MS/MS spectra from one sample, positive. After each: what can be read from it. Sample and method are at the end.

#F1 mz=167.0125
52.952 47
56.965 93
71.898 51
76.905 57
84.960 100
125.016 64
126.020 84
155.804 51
Likely inorganic or metal-containing ion. This scan alone may not settle the call. RT = 22.8 min CE 53.

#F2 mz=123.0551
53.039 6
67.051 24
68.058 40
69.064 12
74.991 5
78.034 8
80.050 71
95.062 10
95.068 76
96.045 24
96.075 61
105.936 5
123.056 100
The ion is C6H7N2O+. The spectrum may be mixed. RT = 22.8 min CE 53.

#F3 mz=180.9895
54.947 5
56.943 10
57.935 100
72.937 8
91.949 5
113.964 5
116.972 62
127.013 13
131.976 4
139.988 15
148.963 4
Likely inorganic or metal-containing ion. The spectrum may be mixed. RT = 22.8 min CE 53.

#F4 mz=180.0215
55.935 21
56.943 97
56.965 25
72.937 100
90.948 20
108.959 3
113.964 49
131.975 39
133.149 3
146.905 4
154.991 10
Likely inorganic or metal-containing ion. RT = 22.8 min CE 53.

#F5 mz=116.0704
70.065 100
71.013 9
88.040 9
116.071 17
[M+H]+ of C5H9NO2; best candidate, uncertain: Proline, O=C(O)C1CCCN1. Class: Carboxylic acids and derivatives. RT = 22.8 min CE 53.
Assigned peaks: 116.071: precursor; 88.040: C3H6NO2+ loss of C2H4; 71.013: C3H3O2+ loss of C2H7N; 70.065: C4H8N+ loss of CH2O2
Structure candidates for C5H9NO2 [M+H]+, most likely first: 59% Proline, O=C(O)C1CCCN1; 41% none of these

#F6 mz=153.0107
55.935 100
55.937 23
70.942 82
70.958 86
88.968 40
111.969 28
Likely inorganic or metal-containing ion. RT = 22.8 min CE 53.

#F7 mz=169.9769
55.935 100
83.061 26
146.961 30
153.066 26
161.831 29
Likely inorganic or metal-containing ion. RT = 22.9 min CE 53.

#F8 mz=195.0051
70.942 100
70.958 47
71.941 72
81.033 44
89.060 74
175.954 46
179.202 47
Likely inorganic or metal-containing ion. This scan alone may not settle the call. The spectrum may be mixed. RT = 23.0 min CE 53.

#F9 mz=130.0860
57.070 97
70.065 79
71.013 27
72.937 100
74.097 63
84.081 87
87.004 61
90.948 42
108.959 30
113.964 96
C6H12NO2+; most likely C6H11NO2 as [M+H]+. No structure assigned. The spectrum may be mixed. RT = 23.0 min CE 53.
Assigned peaks: 84.081: C5H10N+ loss of CH2O2; 74.097: C4H12N+ loss of C2O2; 71.013: C3H3O2+ loss of C3H9N; 70.065: C4H8N+ loss of C2H4O2; 57.070: C4H9+ loss of C2H3NO2

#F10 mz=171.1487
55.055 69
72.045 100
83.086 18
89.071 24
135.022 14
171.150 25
[M+H]+ of C9H18N2O; best candidate, uncertain: 3-Cyclohexyl-1,1-dimethylurea, CN(C)C(=O)NC1CCCCC1. RT = 23.0 min CE 53.
Assigned peaks: 171.150: precursor; 89.071: C3H9N2O+ loss of C6H10; 83.086: C6H11+ loss of C3H8N2O; 72.045: C3H6NO+ loss of C6H13N; 55.055: C4H7+ loss of C5H12N2O
Structure candidates for C9H18N2O [M+H]+, most likely first: 52% 3-Cyclohexyl-1,1-dimethylurea, CN(C)C(=O)NC1CCCCC1; 48% none of these

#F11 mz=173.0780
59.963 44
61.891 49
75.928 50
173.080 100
Tentative composition C6H14NaO4+. This ion alone may not settle the call. Some main peaks are unassigned, so the spectrum may be mixed. RT = 23.0 min CE 53.

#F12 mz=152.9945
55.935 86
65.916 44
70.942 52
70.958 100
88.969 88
Likely inorganic or metal-containing ion. The spectrum may be mixed. RT = 23.0 min CE 53.

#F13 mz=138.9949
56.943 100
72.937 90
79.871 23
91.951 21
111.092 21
Likely inorganic or metal-containing ion. RT = 23.1 min CE 53.

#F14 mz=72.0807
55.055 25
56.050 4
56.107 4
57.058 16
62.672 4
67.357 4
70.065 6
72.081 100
The ion is C4H10N+. RT = 23.1 min CE 53.
Assigned peaks: 72.081: precursor; 56.050: C3H6N+ loss of CH4; 55.055: C4H7+ loss of NH3

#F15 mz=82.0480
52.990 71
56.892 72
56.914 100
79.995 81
The ion is C4H5N2+. The selected precursor is its M+1 isotope peak. RT = 23.1 min CE 53.

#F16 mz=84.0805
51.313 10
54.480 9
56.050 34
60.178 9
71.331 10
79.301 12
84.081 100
The ion is C5H10N+. This scan alone may not settle the call. The spectrum may be mixed. RT = 23.2 min CE 53.

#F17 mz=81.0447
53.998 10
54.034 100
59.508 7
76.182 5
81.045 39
C4H5N2+; most likely C4H4N2 as [M+H]+. No structure assigned. RT = 23.2 min CE 53.
Assigned peaks: 81.045: precursor; 54.034: C3H4N+ loss of HCN
Structure candidates for C4H4N2 [M+H]+, most likely first: 29% Pyrimidine, c1cncnc1; 7% Pyridazine, c1ccnnc1; 7% Pyrazine, c1cnccn1; 57% none of these

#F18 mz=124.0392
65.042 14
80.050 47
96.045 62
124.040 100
C6H6NO2+; most likely C6H5NO2 as [M+H]+. No structure assigned. The spectrum may be mixed. RT = 23.2 min CE 53.
Assigned peaks: 124.040: precursor; 96.045: C5H6NO+ loss of CO; 80.050: C5H6N+ loss of CO2
Structure candidates for C6H5NO2 [M+H]+, most likely first: 48% nicotinic acid, O=C(O)c1cccnc1; 20% Isonicotinic acid, O=C(O)c1ccncc1; 4% Picolinic acid, O=C(O)c1ccccn1; 28% none of these

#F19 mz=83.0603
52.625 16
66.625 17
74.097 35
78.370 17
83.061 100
Tentative composition C4H7N2+. This scan alone may not settle the call. RT = 23.3 min CE 53.

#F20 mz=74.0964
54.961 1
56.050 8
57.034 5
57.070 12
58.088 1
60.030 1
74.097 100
The ion is C4H12N+. RT = 23.3 min CE 53.

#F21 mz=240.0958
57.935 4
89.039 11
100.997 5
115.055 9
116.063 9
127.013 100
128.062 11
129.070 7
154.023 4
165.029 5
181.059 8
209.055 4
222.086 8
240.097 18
The ion is C13H17ClNO+. The selected precursor is its M+2 isotope peak. RT = 23.3 min CE 53.

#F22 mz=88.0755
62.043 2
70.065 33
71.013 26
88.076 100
C4H10NO+; most likely C4H9NO as [M+H]+. No structure assigned. RT = 23.3 min CE 53.
Assigned peaks: 88.076: precursor; 70.065: C4H8N+ loss of H2O
Structure candidates for C4H9NO [M+H]+, most likely first: 31% 2-(1-Aziridinyl)ethanol, OCCN1CC1; 7% 2-aminobut-3-en-2-ol, C=CC(C)(N)O; 5% (1-methylaziridin-2-yl)methanol, CN1CC1CO; 57% none of these

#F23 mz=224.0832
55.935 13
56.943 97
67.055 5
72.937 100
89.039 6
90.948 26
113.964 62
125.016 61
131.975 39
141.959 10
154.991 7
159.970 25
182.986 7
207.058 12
Neutral losses: NH3 to 207.058. No formula scored well. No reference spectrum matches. RT = 23.3 min CE 53.

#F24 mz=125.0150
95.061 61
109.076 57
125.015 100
The ion is C7H6Cl+. This scan alone may not settle the call. RT = 23.3 min CE 53.

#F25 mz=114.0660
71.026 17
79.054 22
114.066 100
Tentative composition C4H8N3O+. This scan alone may not settle the call. The spectrum may be mixed. RT = 23.3 min CE 53.

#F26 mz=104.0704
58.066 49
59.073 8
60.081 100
C4H10NO2+; most likely C4H9NO2 as [M+H]+. No structure assigned. The spectrum may be mixed. RT = 23.3 min CE 53.
Assigned peaks: 60.081: C3H10N+ loss of CO2; 58.066: C3H8N+ loss of CH2O2

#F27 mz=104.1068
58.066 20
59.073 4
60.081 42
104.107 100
[M]+ of C5H14NO; best candidate, uncertain: Choline, C[N+](C)(C)CCO. Class: Organonitrogen compounds. RT = 23.3 min CE 53.
Assigned peaks: 104.107: precursor; 60.081: C3H10N+ loss of C2H4O; 58.066: C3H8N+ loss of C2H6O
Structure candidates for C5H14NO [M]+, most likely first: 67% Choline, C[N+](C)(C)CCO; 33% none of these

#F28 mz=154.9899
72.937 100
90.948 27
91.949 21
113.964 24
Likely inorganic or metal-containing ion. RT = 23.3 min CE 53.

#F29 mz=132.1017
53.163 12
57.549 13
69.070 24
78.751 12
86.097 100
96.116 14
C6H14NO2+; most likely C6H13NO2 as [M+H]+. No structure assigned. Class: Carboxylic acids and derivatives. RT = 23.3 min CE 53.
Assigned peaks: 86.097: C5H12N+ loss of CH2O2; 69.070: C5H9+ loss of CH5NO2
Structure candidates for C6H13NO2 [M+H]+, most likely first: 30% Isoleucine, CCC(C)C(N)C(=O)O; 11% Leucine, CC(C)CC(N)C(=O)O; 4% Norleucine, CCCCC(N)C(=O)O; 55% none of these

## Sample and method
Source: Rattus norvegicus
Acquired on: Thermo Q Exactive Orbitrap
Sample metadata: health: chronic social isolation (depression model); material: serum; time: 3 weeks treatment; treatment: vehicle (saline); chromatography: HILIC; SeQuant ZIC-HILIC (150 x 2.1mm,5um)
Title: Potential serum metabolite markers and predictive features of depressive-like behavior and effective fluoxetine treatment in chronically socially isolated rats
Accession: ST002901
